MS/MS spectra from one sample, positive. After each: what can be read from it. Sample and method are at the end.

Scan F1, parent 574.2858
57.0695 21 C4H9+
81.0679 23 C6H9+
83.0883 6
84.0794 17 C5H10N+
102.0866 14
123.1257 20
157.9448 6
159.0632 100 C7H11O4+
216.1184 40
246.1326 32 C11H20NO5+
326.2071 20
328.1326 17
360.1652 10 C16H26NO8+
408.0357 31
ID: Tentative composition C27H44NO12+. A better scan would help confirm this. Observed at 17.5 min.

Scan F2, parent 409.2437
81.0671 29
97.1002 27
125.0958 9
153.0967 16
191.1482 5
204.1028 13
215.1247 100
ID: Composition C19H37O9+; not identified further. A better scan would help confirm this. Some main peaks are unassigned, so the spectrum may be mixed. Observed at 17.5 min.

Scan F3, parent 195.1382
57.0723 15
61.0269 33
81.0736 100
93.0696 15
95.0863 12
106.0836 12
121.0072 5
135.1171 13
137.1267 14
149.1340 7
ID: Tentative composition C12H19O2+. Some main peaks are unassigned, so the spectrum may be mixed. Observed at 17.6 min.

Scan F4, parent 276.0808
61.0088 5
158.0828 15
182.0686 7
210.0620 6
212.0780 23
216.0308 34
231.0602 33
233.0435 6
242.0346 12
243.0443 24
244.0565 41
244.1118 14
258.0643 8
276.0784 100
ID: Tentative composition C13H14N3O2S+. Observed at 17.7 min.

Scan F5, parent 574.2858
67.0538 12 C5H7+
81.0701 78 C6H9+
84.0818 36 C5H10N+
87.0464 26
99.0427 51 C5H7O2+
113.0654 12
115.0369 75 C5H7O3+
123.1161 29 C9H15+
145.0468 22
159.0641 100 C7H11O4+
176.0845 17
216.1209 77 C10H18NO4+
228.1252 12 C11H18NO4+
360.1650 43 C16H26NO8+
ID: Tentative composition C27H44NO12+. A better scan would help confirm this. Observed at 17.8 min.

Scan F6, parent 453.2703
55.0585 17
79.0555 9 C6H7+
89.0604 18 C4H9O2+
97.0992 9 C7H13+
197.1162 8 C11H17O3+
215.1274 100 C11H19O4+
219.9980 5
259.1458 14
279.0908 15
ID: Ion C21H41O10+, likely [M+H]+ of C21H40O10; structure open. A better scan would help confirm this. Observed at 17.8 min.
Possible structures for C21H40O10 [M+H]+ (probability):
O=C(CCCCCCCC(=O)OCCOCCOCCO)OCCOCCOCCO (in silico) (6%)
O=C(CCCCCCCC(=O)OCCOCCOCCOCCO)OCCOCCO (in silico) (5%)
not listed (89%)

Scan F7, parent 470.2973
55.0518 8
89.0625 8
125.0949 9 C8H13O+
133.0832 11
197.1171 23 C11H17O3+
215.1291 100 C11H19O4+
216.1343 4
250.9461 9
259.1523 16
297.0518 5
303.1762 4
ID: Ion C21H44NO10+, likely [M+NH4]+ of C21H40O10; structure open. A better scan would help confirm this. Observed at 17.8 min.
Possible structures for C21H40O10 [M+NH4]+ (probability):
O=C(O)CCCCCCCC(=O)OCCOCCOCCOCCOCCOCCO (in silico) (15%)
not listed (85%)

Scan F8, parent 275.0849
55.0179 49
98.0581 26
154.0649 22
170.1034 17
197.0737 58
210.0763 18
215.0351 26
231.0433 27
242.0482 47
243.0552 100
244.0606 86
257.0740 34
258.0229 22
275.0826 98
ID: Precursor loses H2O to 257.0740. Small ions: 55.0179 C3H3O+. Formula: undetermined. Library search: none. Observed at 17.9 min.

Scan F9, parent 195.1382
71.0450 20
81.0706 100 C6H9+
85.0619 36
107.0865 41 C8H11+ (C4H8O2 lost)
115.0662 15
133.9053 16
135.1133 31
135.8856 4
ID: Tentative composition C12H19O2+. Observed at 17.9 min.

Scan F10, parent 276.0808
169.0759 7 C11H9N2+
170.0454 7
198.0572 10 C9H12NO2S+ (C4H2N2 lost)
210.0614 37
212.0780 10
215.0372 23
216.0336 8
217.0409 8 C11H9N2OS+ (C2H5NO lost)
231.0597 13 C12H11N2OS+ (CH3NO lost)
242.0335 14
243.0615 18
244.0524 54 C12H10N3OS+ (CH4O lost)
258.0774 46
276.0822 100 C13H14N3O2S+ (precursor)
ID: [M+H]+ of C13H13N3O2S, probably Collismycin A, COc1cc(-c2ccccn2)nc(C=NO)c1SC. Observed at 17.9 min.
Possible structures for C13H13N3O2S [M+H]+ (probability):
Collismycin A, COc1cc(-c2ccccn2)nc(C=NO)c1SC (81%)
not listed (19%)

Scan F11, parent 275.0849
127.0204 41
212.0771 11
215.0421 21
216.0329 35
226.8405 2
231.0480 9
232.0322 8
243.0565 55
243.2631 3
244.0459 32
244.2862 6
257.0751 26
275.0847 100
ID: Precursor loses H2O to 257.0751, CH4O to 243.0565. Tentative formulas, best first: C14H15N2O2S+ 0.60. If right, neutral C14H14N2O2S, [M+H]+. Assuming C14H15N2O2S+: fragment formulas: 257.0751 C14H13N2OS+, 243.0565 C13H11N2OS+, 231.0480 C13H11O2S+, 127.0204 C6H7OS+. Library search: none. Observed at 17.9 min.

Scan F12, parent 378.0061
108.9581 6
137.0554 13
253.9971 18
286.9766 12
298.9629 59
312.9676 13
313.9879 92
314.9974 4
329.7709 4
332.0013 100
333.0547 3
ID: Precursor loses CH2O2 to 332.0013, CH2O2 + H2O to 313.9879. Tentative formulas, best first: C11H12N3O8S2+ 0.50. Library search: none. Observed at 18.0 min.

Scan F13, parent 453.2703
69.0315 27 C4H5O+
79.0563 33
99.0469 20
100.1073 6
107.0838 25 C8H11+
119.0836 6 C9H11+
125.0997 8
190.1254 19
215.1295 100 C11H19O4+
341.0877 9
361.1934 7
ID: Ion C21H41O10+, likely [M+H]+ of C21H40O10; structure open. A better scan would help confirm this. Observed at 18.0 min.
Possible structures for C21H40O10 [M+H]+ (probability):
O=C(CCCCCCCC(=O)OCCOCCOCCO)OCCOCCOCCO (in silico) (6%)
O=C(CCCCCCCC(=O)OCCOCCOCCOCCO)OCCOCCO (in silico) (5%)
not listed (89%)

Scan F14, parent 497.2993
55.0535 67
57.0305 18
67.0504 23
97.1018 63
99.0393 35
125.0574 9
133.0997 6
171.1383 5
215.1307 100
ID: Tentative composition C23H45O11+. A better scan would help confirm this. Some main peaks are unassigned, so the spectrum may be mixed. Observed at 18.1 min.

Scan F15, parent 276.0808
182.0670 21
189.0518 24
198.0571 8 C9H12NO2S+ (C4H2N2 lost)
210.0661 11 C12H8N3O+ (CH6OS lost)
212.0745 16
215.0200 8
215.0532 9
216.0317 9
226.0383 11
242.0380 22 C12H8N3OS+ (CH6O lost)
243.0477 29
244.0526 55 C12H10N3OS+ (CH4O lost)
258.0677 19 C13H12N3OS+ (H2O lost)
276.0795 100 C13H14N3O2S+ (precursor)
ID: [M+H]+ of C13H13N3O2S; best candidate, uncertain: Collismycin A, COc1cc(-c2ccccn2)nc(C=NO)c1SC. Observed at 18.1 min.
Possible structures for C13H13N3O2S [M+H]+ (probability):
Collismycin A, COc1cc(-c2ccccn2)nc(C=NO)c1SC (50%)
CSc1c(O)cc(-c2cccc(C)n2)nc1C=NO (in silico) (4%)
not listed (46%)

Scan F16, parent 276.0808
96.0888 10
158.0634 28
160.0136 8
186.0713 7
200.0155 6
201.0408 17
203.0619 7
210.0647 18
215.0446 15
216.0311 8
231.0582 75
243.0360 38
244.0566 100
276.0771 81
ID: Tentative composition C13H14N3O2S+. Observed at 18.4 min.

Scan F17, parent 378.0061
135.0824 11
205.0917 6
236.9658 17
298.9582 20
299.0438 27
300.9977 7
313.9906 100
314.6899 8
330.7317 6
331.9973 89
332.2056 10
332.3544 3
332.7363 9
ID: Precursor loses CH2O2 to 331.9973, CH2O2 + H2O to 313.9906. Formula: undetermined. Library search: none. Observed at 18.4 min.

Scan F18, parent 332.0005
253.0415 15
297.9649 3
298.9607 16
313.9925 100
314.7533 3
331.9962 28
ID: Tentative formulas, best first: C14H11BrN3O2+ 0.14. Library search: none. Observed at 18.6 min.

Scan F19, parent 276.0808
93.0661 8
156.0683 26
182.0707 17 C11H8N3+ (C2H6O2S lost)
188.0413 27
201.0300 15
210.0637 19 C12H8N3O+ (CH6OS lost)
210.9313 7
212.0809 20 C12H10N3O+ (CH4OS lost)
217.0354 30
231.0568 12 C12H11N2OS+ (CH3NO lost)
242.0345 25
244.0540 90 C12H10N3OS+ (CH4O lost)
258.0702 32 C13H12N3OS+ (H2O lost)
276.0767 100 C13H14N3O2S+ (precursor)
ID: [M+H]+ of C13H13N3O2S, probably Collismycin A, COc1cc(-c2ccccn2)nc(C=NO)c1SC. Observed at 18.6 min.
Possible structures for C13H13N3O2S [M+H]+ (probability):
Collismycin A, COc1cc(-c2ccccn2)nc(C=NO)c1SC (76%)
not listed (24%)

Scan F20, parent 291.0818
122.0016 12
142.0565 5
173.0304 3
185.0711 9 C11H9N2O+
187.0858 7 C11H11N2O+
216.0344 100
231.0570 62 C12H11N2OS+ (C2H4O2 lost)
231.9896 4
245.0514 15
259.0631 4
260.0424 10
ID: Ion C14H15N2O3S+, likely [M+H]+ of C14H14N2O3S; structure open. A better scan would help confirm this. Observed at 18.6 min.

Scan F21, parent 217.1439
57.0330 53 C3H5O+
69.0709 96 C5H9+
71.0468 37
73.0662 41 C4H9O+
79.0539 45 C6H7+
81.0706 39 C6H9+
83.0853 48 C6H11+
93.0707 63 C7H9+
95.0873 25
97.0645 100 C6H9O+
107.0846 62 C8H11+
111.0822 29 C7H11O+
135.1158 73 C10H15+ (CH6O4 lost)
153.1235 77
ID: [M+H]+ of C11H20O4, probably Undecanedioic acid, O=C(O)CCCCCCCCCC(=O)O. Observed at 18.6 min.
Possible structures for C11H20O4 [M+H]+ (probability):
Undecanedioic acid, O=C(O)CCCCCCCCCC(=O)O (83%)
not listed (17%)

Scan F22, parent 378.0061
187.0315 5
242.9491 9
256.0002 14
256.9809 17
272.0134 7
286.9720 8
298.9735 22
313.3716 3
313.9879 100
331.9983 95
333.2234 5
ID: Precursor loses CH2O2 to 331.9983, CH2O2 + H2O to 313.9879. Formula: undetermined. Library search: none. Observed at 18.6 min.

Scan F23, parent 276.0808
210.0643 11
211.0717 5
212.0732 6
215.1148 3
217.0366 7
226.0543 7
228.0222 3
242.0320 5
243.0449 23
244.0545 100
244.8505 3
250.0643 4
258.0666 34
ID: Precursor loses CH4O to 244.0545. Tentative formulas, best first: C13H14N3O2S+ 0.86. If right, neutral C13H13N3O2S, [M+H]+. Assuming C13H14N3O2S+: main product ions: 258.0666 C13H12N3OS+, 244.0545 C12H10N3OS+, 210.0643 C12H8N3O+. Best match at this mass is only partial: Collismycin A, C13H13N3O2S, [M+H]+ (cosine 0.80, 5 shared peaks). Observed at 18.8 min.

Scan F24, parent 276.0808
141.0834 13
159.0912 8 C10H11N2+
189.0421 5
202.0682 7 C12H12NS+ (CH2N2O2 lost)
210.0637 8 C12H8N3O+ (CH6OS lost)
226.0652 5 C9H12N3O2S+ (C4H2 lost)
231.0549 11
242.0361 9 C12H8N3OS+ (CH6O lost)
244.0533 100 C12H10N3OS+ (CH4O lost)
246.7499 3
258.0633 10
276.0806 70 C13H14N3O2S+ (precursor)
ID: [M+H]+ of C13H13N3O2S; best candidate, uncertain: Collismycin A, COc1cc(-c2ccccn2)nc(C=NO)c1SC. Likely class: Pyridines and derivatives. Observed at 18.8 min.
Possible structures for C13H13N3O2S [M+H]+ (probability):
Collismycin A, COc1cc(-c2ccccn2)nc(C=NO)c1SC (67%)
not listed (33%)

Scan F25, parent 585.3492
67.0552 14 C5H7+
69.0687 15 C5H9+
89.0622 9
171.0950 18
197.1195 9
215.1285 100 C11H19O4+
217.1904 4
241.1376 9
ID: Composition C27H53O13+; not identified further. A better scan would help confirm this. Observed at 18.8 min.

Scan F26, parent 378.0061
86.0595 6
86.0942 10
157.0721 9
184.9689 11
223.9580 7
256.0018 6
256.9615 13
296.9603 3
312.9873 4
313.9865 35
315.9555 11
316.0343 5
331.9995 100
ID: Precursor loses CH2O2 to 331.9995, CH2O2 + H2O to 313.9865. Small ions: 86.0595 C4H8NO+. Tentative formulas, best first: C11H12N3O8S2+ 0.42. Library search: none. Observed at 18.9 min.

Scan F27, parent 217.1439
69.0714 92 C5H9+
79.0593 8
93.0678 16 C7H9+
97.0625 100
107.0862 13 C8H11+
109.0984 36
111.0798 13 C7H11O+
111.1149 16 C8H15+
119.0842 35 C9H11+ (C2H10O4 lost)
135.1171 60 C10H15+ (CH6O4 lost)
153.1301 40
153.8598 4
ID: Ion C11H21O4+, likely [M+H]+ of C11H20O4; structure open. Likely class: Fatty Acyls. Observed at 18.9 min.
Possible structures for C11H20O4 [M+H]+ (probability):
Undecanedioic acid, O=C(O)CCCCCCCCCC(=O)O (34%)
not listed (66%)

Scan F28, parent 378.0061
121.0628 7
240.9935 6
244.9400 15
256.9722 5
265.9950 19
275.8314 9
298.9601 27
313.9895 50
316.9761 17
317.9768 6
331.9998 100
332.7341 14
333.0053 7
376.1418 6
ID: Precursor loses CH2O2 to 331.9998, CH2O2 + H2O to 313.9895. Tentative formulas, best first: C11H12N3O8S2+ 0.43. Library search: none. Observed at 18.9 min.

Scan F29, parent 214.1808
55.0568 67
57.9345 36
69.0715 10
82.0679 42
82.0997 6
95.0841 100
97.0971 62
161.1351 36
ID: Composition C12H24NO2+; not identified further. Observed at 18.9 min.

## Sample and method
Sample origin: Nocardia sp.
Mass spectrometer: 6530A Q-TOF LC/MS
Latitude and longitude as deposited: 26.59 N, 102.03 W
Strain: CC227C
Project: Mexican Actinobacterial Isolates
